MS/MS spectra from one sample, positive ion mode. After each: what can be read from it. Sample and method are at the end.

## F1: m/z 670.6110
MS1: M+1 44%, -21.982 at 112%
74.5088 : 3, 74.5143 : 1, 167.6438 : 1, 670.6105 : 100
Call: Ion formula C42H81NNaO3+; adduct and structure open. Another ion of the same compound would help confirm this. tR 447 s. Energy setting: 30.

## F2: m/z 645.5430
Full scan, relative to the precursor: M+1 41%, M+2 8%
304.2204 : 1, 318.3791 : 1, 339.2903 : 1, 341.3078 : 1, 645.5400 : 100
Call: Ion formula C39H74NaO5+; adduct and structure open. This scan alone may not settle the call. tR 447 s. Energy setting: 30.

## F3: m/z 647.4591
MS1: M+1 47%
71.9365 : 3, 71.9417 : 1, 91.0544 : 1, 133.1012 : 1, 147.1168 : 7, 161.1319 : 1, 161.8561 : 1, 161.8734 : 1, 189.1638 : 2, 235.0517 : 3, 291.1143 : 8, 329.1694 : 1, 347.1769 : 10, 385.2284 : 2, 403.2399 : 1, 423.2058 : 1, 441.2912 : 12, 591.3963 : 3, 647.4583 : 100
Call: Tentatively Irgafos 168, CC(C)(C)c1ccc(OP(Oc2ccc(C(C)(C)C)cc2C(C)(C)C)Oc2ccc(C(C)(C)C)cc2C(C)(C)C)c(C(C)(C)C)c1 (C42H63O3P, [M+H]+). Likely class: Benzene and substituted derivatives. tR 448 s. Energy setting: 30.
Ranked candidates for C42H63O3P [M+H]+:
  Irgafos 168, CC(C)(C)c1ccc(OP(Oc2ccc(C(C)(C)C)cc2C(C)(C)C)Oc2ccc(C(C)(C)C)cc2C(C)(C)C)c(C(C)(C)C)c1, p=62%
  tris(3,5-ditert-butylphenyl) phosphite, CC(C)(C)c1cc(OP(Oc2cc(C(C)(C)C)cc(C(C)(C)C)c2)Oc2cc(C(C)(C)C)cc(C(C)(C)C)c2)cc(C(C)(C)C)c1, p=4%
  other, p=34%
Peaks:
  m/z 91.0544 C7H7+
  m/z 133.1012 C10H13+
  m/z 147.1168 C11H15+
  m/z 161.1319 C12H17+
  m/z 189.1638 C14H21+
  m/z 235.0517 C12H12O3P+
  m/z 291.1143 C16H20O3P+
  m/z 347.1769 C20H28O3P+
  m/z 403.2399 C24H36O3P+
  m/z 591.3963 C38H56O3P+ loss of C4H8
  m/z 647.4583 precursor

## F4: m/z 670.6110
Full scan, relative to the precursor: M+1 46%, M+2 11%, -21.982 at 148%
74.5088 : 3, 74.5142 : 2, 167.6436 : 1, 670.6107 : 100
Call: Ion formula C42H81NNaO3+; adduct and structure open. Another ion of the same compound would help confirm this. tR 450 s. Energy setting: 30.

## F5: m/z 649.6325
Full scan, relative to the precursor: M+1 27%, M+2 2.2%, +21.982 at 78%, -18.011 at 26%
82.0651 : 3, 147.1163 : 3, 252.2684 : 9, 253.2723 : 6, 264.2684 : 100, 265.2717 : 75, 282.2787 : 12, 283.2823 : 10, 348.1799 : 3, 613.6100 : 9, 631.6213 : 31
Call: Ion formula C42H82NO3+; adduct and structure open. The selected precursor is its M+1 isotope peak. tR 448 s. Energy setting: 30.

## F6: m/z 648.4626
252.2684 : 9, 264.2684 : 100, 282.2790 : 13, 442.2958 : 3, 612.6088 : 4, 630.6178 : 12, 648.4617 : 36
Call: Ion formula C42H64O3P+; adduct and structure open. The selected precursor is its M+1 isotope peak. The spectrum may be mixed. tR 448 s. Energy setting: 30.

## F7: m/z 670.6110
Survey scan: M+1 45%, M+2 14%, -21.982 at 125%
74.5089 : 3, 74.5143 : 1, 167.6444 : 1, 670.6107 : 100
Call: Ion formula C42H81NNaO3+; adduct and structure open. Another ion of the same compound would help confirm this. tR 452 s. Energy setting: 30.

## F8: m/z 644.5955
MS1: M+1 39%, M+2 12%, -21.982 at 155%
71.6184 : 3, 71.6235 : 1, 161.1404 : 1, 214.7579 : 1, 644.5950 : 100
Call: Ion formula C40H79NNaO3+; adduct and structure open. Another ion of the same compound would help confirm this. tR 450 s. Energy setting: 30.

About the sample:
Sample origin: Homo sapiens
Mass spectrometer: Thermo Q Exactive HF hybrid Orbitrap
Study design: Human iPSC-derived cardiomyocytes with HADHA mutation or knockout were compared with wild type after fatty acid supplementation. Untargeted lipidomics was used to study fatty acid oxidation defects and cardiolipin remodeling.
Sample: treatment: fatty acid supplementation; mass range: lowmz; genotype: HADHA mutant; material: iPSC-derived cardiomyocytes; method: reversed phase C18, positive mode; time: 6 days
Study: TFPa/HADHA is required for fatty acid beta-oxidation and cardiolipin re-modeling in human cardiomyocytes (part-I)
